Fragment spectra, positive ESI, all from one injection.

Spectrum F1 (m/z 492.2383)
91.0549 12 C7H7+
105.0703 46 C8H9+
107.0496 66 C7H7O+
119.0495 7 C8H7O+
121.0651 28 C8H9O+
131.0492 9 C9H7O+
131.0854 11 C10H11+
133.0648 92 C9H9O+
145.0648 53 C10H9O+
147.0805 18 C10H11O+
159.0804 28 C11H11O+
163.0752 100 C10H11O2+
171.0802 17 C12H11O+
177.0905 7
189.0907 18 C12H13O2+
251.1055 9
265.1208 7
325.1431 8
What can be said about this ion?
C29H34NO6+; most likely C29H30O6 as [M+NH4]+. No structure assigned. Confidence 0.98. Observed at 34.8 min.
Structure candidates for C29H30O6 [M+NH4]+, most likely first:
  0.09 c1ccc(OCC2CO2)c(Cc2cccc(Cc3ccccc3OCC3CO3)c2OCC2CO2)c1
  0.06 CC(c1ccc(OCC2CO2)cc1)(c1ccc(OCC2CO2)cc1)c1ccc(OCC2CO2)cc1
  0.04 c1cc(OCC2CO2)ccc1Cc1ccc(Cc2ccc(OCC3CO3)cc2)c(OCC2CO2)c1
  0.81 not listed

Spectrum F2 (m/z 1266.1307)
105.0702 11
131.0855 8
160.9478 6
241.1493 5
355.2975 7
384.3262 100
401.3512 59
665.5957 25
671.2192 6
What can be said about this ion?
Small ions: 131.0855 C10H11+, 105.0702 C8H9+. Observed at 35.0 min.

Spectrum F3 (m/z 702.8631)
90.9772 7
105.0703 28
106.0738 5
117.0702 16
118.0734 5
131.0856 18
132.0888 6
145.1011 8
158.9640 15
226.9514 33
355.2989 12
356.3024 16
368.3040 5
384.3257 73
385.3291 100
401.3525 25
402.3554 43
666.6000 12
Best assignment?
Small ions: 131.0856 C10H11+, 117.0702 C9H9+, 105.0703 C8H9+. Observed at 35.1 min.

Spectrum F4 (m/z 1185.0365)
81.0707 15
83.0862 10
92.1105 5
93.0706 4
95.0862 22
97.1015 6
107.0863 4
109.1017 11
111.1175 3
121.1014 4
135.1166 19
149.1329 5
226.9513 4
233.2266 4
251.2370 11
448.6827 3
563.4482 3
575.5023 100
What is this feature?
Small ions: 149.1329 C11H17+, 109.1017 C8H13+, 97.1015 C7H13+, 95.0862 C7H11+, 83.0862 C6H11+, 81.0707 C6H9+. Observed at 34.6 min.

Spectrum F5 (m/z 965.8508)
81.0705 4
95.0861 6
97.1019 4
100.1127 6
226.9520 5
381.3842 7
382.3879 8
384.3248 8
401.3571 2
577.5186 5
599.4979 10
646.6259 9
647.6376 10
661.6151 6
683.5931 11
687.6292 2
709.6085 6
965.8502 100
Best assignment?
Composition C61H114NaO6+; not identified further. Another ion of the same compound would help confirm this. Observed at 34.9 min.

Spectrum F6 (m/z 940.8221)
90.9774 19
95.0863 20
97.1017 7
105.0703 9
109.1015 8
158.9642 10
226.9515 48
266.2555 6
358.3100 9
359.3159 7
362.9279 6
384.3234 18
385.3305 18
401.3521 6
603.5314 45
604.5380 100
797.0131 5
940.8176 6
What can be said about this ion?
Small ions: 109.1015 C8H13+, 105.0703 C8H9+, 97.1017 C7H13+, 95.0863 C7H11+. Observed at 34.9 min.

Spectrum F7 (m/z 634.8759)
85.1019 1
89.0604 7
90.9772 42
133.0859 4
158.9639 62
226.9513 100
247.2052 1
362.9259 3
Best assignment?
Likely inorganic or metal-containing ion. Confidence 0.80. Observed at 34.6 min.

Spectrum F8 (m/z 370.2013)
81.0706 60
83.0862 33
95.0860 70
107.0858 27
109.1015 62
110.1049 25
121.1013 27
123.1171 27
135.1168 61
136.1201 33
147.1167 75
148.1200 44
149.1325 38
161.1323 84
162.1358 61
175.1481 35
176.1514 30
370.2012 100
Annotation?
Small ions: 149.1325 C11H17+, 135.1168 C10H15+, 123.1171 C9H15+, 121.1013 C9H13+, 109.1015 C8H13+, 107.0858 C8H11+, 95.0860 C7H11+, 83.0862 C6H11+, 81.0706 C6H9+. Observed at 35.0 min.

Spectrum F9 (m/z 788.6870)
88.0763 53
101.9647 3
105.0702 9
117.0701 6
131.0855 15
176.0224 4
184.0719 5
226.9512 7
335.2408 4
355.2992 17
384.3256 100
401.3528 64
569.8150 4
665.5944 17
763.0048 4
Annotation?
Small ions: 131.0855 C10H11+, 117.0701 C9H9+, 105.0702 C8H9+, 88.0763 C4H10NO+. Observed at 34.9 min.

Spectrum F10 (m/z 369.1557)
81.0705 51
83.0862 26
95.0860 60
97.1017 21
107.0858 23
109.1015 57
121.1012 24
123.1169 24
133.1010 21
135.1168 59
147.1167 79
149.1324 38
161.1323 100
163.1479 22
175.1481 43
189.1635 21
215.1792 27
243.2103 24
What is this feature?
Small ions: 123.1169 C9H15+, 121.1012 C9H13+, 109.1015 C8H13+, 107.0858 C8H11+, 97.1017 C7H13+, 95.0860 C7H11+, 83.0862 C6H11+, 81.0705 C6H9+. Observed at 35.2 min.

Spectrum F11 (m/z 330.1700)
91.0548 6 C7H7+
98.9847 19
105.0703 45 C8H9+
107.0496 41 C7H7O+
119.0493 3
121.0650 32 C8H9O+
131.0496 5 C9H7O+
131.0859 6 C10H11+
133.0648 100 C9H9O+
135.0805 6 C9H11O+
145.0650 10 C10H9O+
147.0804 14 C10H11O+
159.0805 17 C11H11O+
163.0752 51 C10H11O2+
171.0804 8 C12H11O+
177.0908 10 C11H13O2+
189.0908 18 C12H13O2+
207.1017 3
Best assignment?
[M+NH4]+ of C19H20O4; a weak lead is c1cc(OCC2CO2)ccc1Cc1ccc(OCC2CO2)cc1 or something close to it. Confidence 0.57. Observed at 34.7 min.
Structure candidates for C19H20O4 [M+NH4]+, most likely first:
  0.18 c1cc(OCC2CO2)ccc1Cc1ccc(OCC2CO2)cc1
  0.12 c1ccc(OCC2CO2)c(Cc2ccccc2OCC2CO2)c1
  0.07 c1ccc(OCC2CO2)c(Cc2ccc(OCC3CO3)cc2)c1
  0.63 not listed

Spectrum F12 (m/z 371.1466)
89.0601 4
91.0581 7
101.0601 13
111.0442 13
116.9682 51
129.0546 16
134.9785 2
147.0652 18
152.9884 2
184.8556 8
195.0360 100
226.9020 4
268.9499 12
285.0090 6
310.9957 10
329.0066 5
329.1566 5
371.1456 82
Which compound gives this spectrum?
Likely metal adduct ion. Confidence 0.57. Observed at 34.8 min.

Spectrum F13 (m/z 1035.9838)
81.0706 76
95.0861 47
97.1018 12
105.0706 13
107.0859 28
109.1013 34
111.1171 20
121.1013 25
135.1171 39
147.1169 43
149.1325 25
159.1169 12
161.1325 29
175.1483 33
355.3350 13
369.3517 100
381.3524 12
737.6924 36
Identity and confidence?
Small ions: 159.1169 C12H15+, 149.1325 C11H17+, 147.1169 C11H15+, 135.1171 C10H15+, 121.1013 C9H13+, 111.1171 C8H15+, 109.1013 C8H13+, 107.0859 C8H11+, 105.0706 C8H9+, 97.1018 C7H13+, 95.0861 C7H11+, 81.0706 C6H9+. Observed at 35.1 min.

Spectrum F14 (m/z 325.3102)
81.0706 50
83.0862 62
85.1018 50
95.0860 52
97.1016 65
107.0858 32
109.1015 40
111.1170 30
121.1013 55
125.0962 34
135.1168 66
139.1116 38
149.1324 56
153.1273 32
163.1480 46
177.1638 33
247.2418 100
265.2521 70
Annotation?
Small ions: 125.0962 C8H13O+, 121.1013 C9H13+, 111.1170 C8H15+, 109.1015 C8H13+, 107.0858 C8H11+, 97.1016 C7H13+, 95.0860 C7H11+, 85.1018 C6H13+, 83.0862 C6H11+, 81.0706 C6H9+. Observed at 34.7 min.

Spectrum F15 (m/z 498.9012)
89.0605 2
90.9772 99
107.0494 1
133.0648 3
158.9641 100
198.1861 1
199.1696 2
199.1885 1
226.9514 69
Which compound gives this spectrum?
Likely salt cluster ion: C7H3O10F6Na6+. Confidence 0.96. Observed at 35.0 min.

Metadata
Organism: Homo sapiens
Mass spectrometer: Exactive (Thermo Scientific)
Extract: chloroform/methanol
Treatment: untreated control
Strain: HepG2
Material: hepatoma cells
Data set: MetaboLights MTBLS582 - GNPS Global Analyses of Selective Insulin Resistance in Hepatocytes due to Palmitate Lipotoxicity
